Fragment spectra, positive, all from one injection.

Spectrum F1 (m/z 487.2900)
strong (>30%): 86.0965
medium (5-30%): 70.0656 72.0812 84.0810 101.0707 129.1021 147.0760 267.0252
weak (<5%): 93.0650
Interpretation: Small ions: 147.0760 C5H11N2O3+, 129.1021 C6H13N2O+, 101.0707 C4H9N2O+, 86.0965 C5H12N+, 84.0810 C5H10N+, 72.0812 C4H10N+, 70.0656 C4H8N+. Elutes at 2.3 min.

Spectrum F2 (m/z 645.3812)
strong (>30%): 72.0811 [C4H10N+] 86.0966 [C5H12N+] 171.1129 [C8H15N2O2+] 187.1438 [C9H19N2O2+] 254.1504 [C12H20N3O3+]
medium (5-30%): 70.0653 [C4H8N+] 84.0809 [C5H10N+] 87.0559 [C3H7N2O+] 102.0549 [C4H8NO2+] 143.1178 [C7H15N2O+] 169.1337 [C9H17N2O+] 173.0915 [C7H13N2O3+] 199.1801 [C11H23N2O+] 215.1400 [C10H19N2O3+] 261.1446 [C11H21N2O5+] 272.1598 [C12H22N3O4+] 357.2495 [C17H33N4O4+] 367.2339
Interpretation: Likely formula C29H52N6O10 ([M+H]+, ion C29H53N6O10+). Elutes at 2.8 min.

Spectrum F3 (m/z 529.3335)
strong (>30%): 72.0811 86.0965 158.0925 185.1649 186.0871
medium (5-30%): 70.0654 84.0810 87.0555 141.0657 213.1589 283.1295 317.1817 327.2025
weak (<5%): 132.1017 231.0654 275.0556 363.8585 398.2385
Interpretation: Candidate ion formulas, none certain: C24H45N6O7+, score 0.14. Small ions: 158.0925 C6H12N3O2+, 141.0657 C6H9N2O2+, 87.0555 C3H7N2O+, 86.0965 C5H12N+, 84.0810 C5H10N+, 72.0811 C4H10N+, 70.0654 C4H8N+. Elutes at 2.8 min.

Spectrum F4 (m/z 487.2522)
strong (>30%): 72.0810 [C4H10N+] 86.0964 [C5H12N+] 487.2527 [C23H36N4NaO6+ precursor]
medium (5-30%): 70.0655 [C4H8N+] 84.0809 [C5H10N+] 93.9504 110.0709 [C5H8N3+] 120.0807 [C8H10N+] 129.1023 [C6H13N2O+] 164.0683 [C7H11NNaO2+] 201.1245 [C12H18NaO+] 354.2144 [C19H29N3NaO2+] 400.2220
weak (<5%): 50.0228
Interpretation: Likely formula C23H36N4O6 ([M+Na]+, ion C23H36N4NaO6+). A better scan would help confirm this. Elutes at 2.9 min.
Ranked candidates for C23H36N4O6 [M+Na]+: CCC(C)C(N)C(=O)NC(C(=O)NC(Cc1ccccc1)C(=O)NC(CO)C(=O)O)C(C)C (in silico), p=0.11; something else, p=0.89

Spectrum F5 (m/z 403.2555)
strong (>30%): 86.0966 [C5H12N+] 187.1440 [C9H19N2O2+] 215.1389 [C10H19N2O3+]
medium (5-30%): 70.0654 [C4H8N+] 74.0604 [C3H8NO+] 84.0443 [C4H6NO+] 101.0710 [C4H9N2O+] 110.0711 [C5H8N3+] 132.1020 [C6H14NO2+] 143.1179 [C7H15N2O+] 157.8529 173.1286 [C8H17N2O2+] 196.8277 201.1223
weak (<5%): 72.0810 [C4H10N+] 118.8629 233.1489 [C10H21N2O4+]
Interpretation: Ion formula probably C18H35N4O6+. Elutes at 2.9 min.

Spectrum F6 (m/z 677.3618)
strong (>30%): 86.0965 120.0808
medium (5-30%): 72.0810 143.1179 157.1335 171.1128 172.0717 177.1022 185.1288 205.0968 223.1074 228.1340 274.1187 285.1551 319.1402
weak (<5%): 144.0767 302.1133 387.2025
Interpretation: Small ions: 172.0717 C6H10N3O3+, 171.1128 C8H15N2O2+, 157.1335 C8H17N2O+, 143.1179 C7H15N2O+, 120.0808 C8H10N+, 86.0965 C5H12N+, 72.0810 C4H10N+. Elutes at 2.9 min.

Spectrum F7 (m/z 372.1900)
strong (>30%): 188.0679 [C9H11NNaO2+] 225.1214 [C9H18N2NaO3+] 372.1893 [C18H27N3NaO4+ precursor]
medium (5-30%): 70.0653 [C4H8N+] 72.0810 [C4H10N+] 84.0808 [C5H10N+] 86.0964 [C5H12N+]
weak (<5%): 66.9070 112.0362 [C3H7NNaO2+] 150.9380 211.9089 292.9579 354.2655
Interpretation: Ion formula probably C18H27N3NaO4+. Another ion of the same compound would help confirm this. Elutes at 2.9 min.

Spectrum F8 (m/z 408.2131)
strong (>30%): 86.0965 [C5H12N+] 120.0808 [C8H10N+] 166.0859 [C9H12NO2+] 215.1391 [C10H19N2O3+]
medium (5-30%): 70.0654 [C4H8N+] 84.0445 [C4H6NO+] 84.0810 [C5H10N+] 102.0550 [C4H8NO2+] 136.0760 [C8H10NO+] 197.1290 [C10H17N2O2+] 243.1345 [C11H19N2O4+] 249.1596 [C14H21N2O2+]
weak (<5%): 72.0809 130.0861 [C6H12NO2+] 241.1856 287.0554 381.8684 393.2513
Interpretation: Tentatively Glu-Ile-Phe, CCC(C)C(NC(=O)C(N)CCC(=O)O)C(=O)NC(Cc1ccccc1)C(=O)O or a related isomer (C20H29N3O6, [M+H]+). Elutes at 3.0 min.
Ranked candidates for C20H29N3O6 [M+H]+: Glu-Leu-Phe, CC(C)CC(NC(=O)C(N)CCC(=O)O)C(=O)NC(Cc1ccccc1)C(=O)O, p=0.30; Glu-Ile-Phe, CCC(C)C(NC(=O)C(N)CCC(=O)O)C(=O)NC(Cc1ccccc1)C(=O)O, p=0.28; something else, p=0.42

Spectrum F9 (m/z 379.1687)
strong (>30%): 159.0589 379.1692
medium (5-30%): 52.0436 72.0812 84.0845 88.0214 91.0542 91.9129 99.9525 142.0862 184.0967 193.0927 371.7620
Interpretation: Candidate ion formulas, none certain: C19H27N2O4S+, score 0.14. Small ions: 142.0862 C7H12NO2+, 91.0542 C7H7+, 72.0812 C4H10N+. Elutes at 3.4 min.

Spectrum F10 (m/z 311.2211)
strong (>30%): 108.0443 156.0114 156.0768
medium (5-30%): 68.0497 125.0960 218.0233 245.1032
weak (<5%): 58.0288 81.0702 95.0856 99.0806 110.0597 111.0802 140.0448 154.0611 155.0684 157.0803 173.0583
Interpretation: The ion is C18H31O4+. A better scan would help confirm this. Elutes at 3.6 min.

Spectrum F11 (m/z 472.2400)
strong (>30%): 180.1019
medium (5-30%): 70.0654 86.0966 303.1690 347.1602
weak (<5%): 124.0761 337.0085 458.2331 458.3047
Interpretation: Small ions: 86.0966 C5H12N+, 70.0654 C4H8N+. Elutes at 3.8 min.

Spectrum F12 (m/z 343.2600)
strong (>30%): 149.1326 [C11H17+] 175.1481 [C13H19+] 199.1479 [C15H19+] 213.1639 [C16H21+] 307.2414 [C23H31+ loss of 2 H2O] 325.2523 [C23H33O+ loss of H2O] 343.2626 [C23H35O2+ precursor]
medium (5-30%): 79.0544 [C6H7+] 95.0855 [C7H11+] 107.0855 [C8H11+] 119.0857 [C9H11+] 133.1013 [C10H13+] 147.1168 [C11H15+] 161.1326 [C12H17+] 197.1328 [C15H17+] 201.1634 [C15H21+] 211.1474 [C16H19+] 297.2198
Interpretation: Ion formula probably C23H35O2+. Elutes at 4.2 min.

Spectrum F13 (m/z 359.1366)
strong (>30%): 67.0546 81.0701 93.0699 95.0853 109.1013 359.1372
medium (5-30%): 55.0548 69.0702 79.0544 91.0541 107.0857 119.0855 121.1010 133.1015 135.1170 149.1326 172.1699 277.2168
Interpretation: Small ions: 172.1699 C10H22NO+, 149.1326 C11H17+, 135.1170 C10H15+, 133.1015 C10H13+, 121.1010 C9H13+, 119.0855 C9H11+, 109.1013 C8H13+, 107.0857 C8H11+, 95.0853 C7H11+, 93.0699 C7H9+, 91.0541 C7H7+, 81.0701 C6H9+, 79.0544 C6H7+, 69.0702 C5H9+, 67.0546 C5H7+, 55.0548 C4H7+. Elutes at 4.5 min.

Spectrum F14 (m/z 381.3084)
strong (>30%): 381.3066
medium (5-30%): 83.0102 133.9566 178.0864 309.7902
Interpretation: The ion is C20H42N2NaO3+. Another ion of the same compound would help confirm this. Elutes at 4.6 min.

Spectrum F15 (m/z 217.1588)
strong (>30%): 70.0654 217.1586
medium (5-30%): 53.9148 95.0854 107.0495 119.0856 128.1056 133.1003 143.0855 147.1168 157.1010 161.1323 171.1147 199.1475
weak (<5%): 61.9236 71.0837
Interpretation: Losses from the precursor: H2O to 199.1475. Small ions: 161.1323 C12H17+, 157.1010 C12H13+, 147.1168 C11H15+, 143.0855 C11H11+, 119.0856 C9H11+, 107.0495 C7H7O+, 95.0854 C7H11+. Elutes at 4.7 min.

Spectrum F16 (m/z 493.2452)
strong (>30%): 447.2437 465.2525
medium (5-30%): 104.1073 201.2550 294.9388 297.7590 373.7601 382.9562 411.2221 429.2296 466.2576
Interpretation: Losses from the precursor: CO to 465.2525. Small ions: 104.1073 C5H14NO+. Elutes at 4.7 min.

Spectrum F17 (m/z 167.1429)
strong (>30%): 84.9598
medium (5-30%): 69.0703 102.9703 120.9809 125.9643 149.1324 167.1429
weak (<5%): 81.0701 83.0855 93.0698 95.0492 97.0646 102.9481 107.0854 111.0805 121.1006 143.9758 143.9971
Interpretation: The ion is C11H19O+. Much of the strong signal is not assigned to this ion. Elutes at 6.0 min.

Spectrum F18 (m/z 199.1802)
strong (>30%): 74.0967 [C4H12N+] 199.1803 [C11H23N2O+ precursor]
medium (5-30%): 80.9476 100.0757 [C5H10NO+ loss of C6H13N] 111.9463 158.1539 [C9H20NO+ loss of C2H3N]
Interpretation: Likely formula C11H22N2O ([M+H]+, ion C11H23N2O+). Elutes at 7.5 min.
Ranked candidates for C11H22N2O [M+H]+: 3-cyclohexyl-1,1-diethylurea, CCN(CC)C(=O)NC1CCCCC1, p=0.36; something else, p=0.64

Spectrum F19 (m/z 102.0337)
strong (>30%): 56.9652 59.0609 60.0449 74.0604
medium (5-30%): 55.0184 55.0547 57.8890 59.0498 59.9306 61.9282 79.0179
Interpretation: Small ions: 55.0184 C3H3O+. Elutes at 7.6 min.

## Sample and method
Organism or sample type: Mus musculus
MS platform: Q Exactive
Preparation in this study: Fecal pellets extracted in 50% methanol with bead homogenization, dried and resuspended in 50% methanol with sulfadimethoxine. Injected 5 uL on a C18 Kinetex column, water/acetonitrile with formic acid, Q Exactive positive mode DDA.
Sample: setting: chronic disruption of rhythms; time: day 62; social defeat: SD; treatment: heat-killed Mycobacterium vaccae immunization (vs vehicle); material: feces; strain: C57BL/6N; latitude and longitude as deposited: 40.10 N, 107.25 W; method: C18 reverse phase, positive mode, Q Exactive
Title: ONR Primary - Stool
MassIVE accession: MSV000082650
